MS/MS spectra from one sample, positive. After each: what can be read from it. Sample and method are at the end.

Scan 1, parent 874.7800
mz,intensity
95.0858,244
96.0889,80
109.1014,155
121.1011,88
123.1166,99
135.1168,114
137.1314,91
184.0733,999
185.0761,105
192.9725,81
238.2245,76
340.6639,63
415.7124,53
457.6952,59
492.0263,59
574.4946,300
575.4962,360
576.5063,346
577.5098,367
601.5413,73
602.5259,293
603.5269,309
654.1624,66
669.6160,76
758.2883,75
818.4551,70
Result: Small ions: 135.1168 C10H15+, 123.1166 C9H15+, 121.1011 C9H13+, 109.1014 C8H13+, 95.0858 C7H11+. Retention 70.1 min.

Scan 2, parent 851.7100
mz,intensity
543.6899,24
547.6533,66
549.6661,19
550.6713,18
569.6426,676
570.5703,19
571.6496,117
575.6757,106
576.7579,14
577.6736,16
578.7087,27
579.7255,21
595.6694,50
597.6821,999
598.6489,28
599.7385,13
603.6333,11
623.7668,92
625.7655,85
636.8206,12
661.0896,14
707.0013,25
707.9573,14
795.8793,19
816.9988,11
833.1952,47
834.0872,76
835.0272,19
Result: The ion is C53H96NaO6+. This scan alone may not settle the call. Retention 70.0 min.

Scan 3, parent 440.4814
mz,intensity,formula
114.1283,12,
118.1228,27,
282.3160,99,C19H40N+
286.3094,11,
296.3307,19,
300.3263,886,C19H42NO+
310.3477,23,
314.3412,11,
328.3577,753,C21H46NO+
338.3783,234,C23H48N+
352.3946,11,
356.3891,999,C23H50NO+ loss of C6H12
370.4052,19,
384.4205,89,C25H54NO+ loss of C4H8
394.4413,28,
440.4824,43,C29H62NO+ precursor
Result: Best ion formula, uncertain: C29H62NO+. This scan alone may not settle the call. (p = 0.87). Retention 69.9 min.

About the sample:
Source: Homo sapiens
Acquired on: LTQ Orbitrap Velos
Preparation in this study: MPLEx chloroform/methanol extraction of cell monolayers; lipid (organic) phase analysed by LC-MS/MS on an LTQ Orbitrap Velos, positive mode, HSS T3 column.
Sample: material: primary human airway epithelial cells; treatment: icMERS-CoV infection; time: 12 h; method: lipidomics LC-MS/MS positive mode, HSS T3 column, LTQ Orbitrap Velos
Project: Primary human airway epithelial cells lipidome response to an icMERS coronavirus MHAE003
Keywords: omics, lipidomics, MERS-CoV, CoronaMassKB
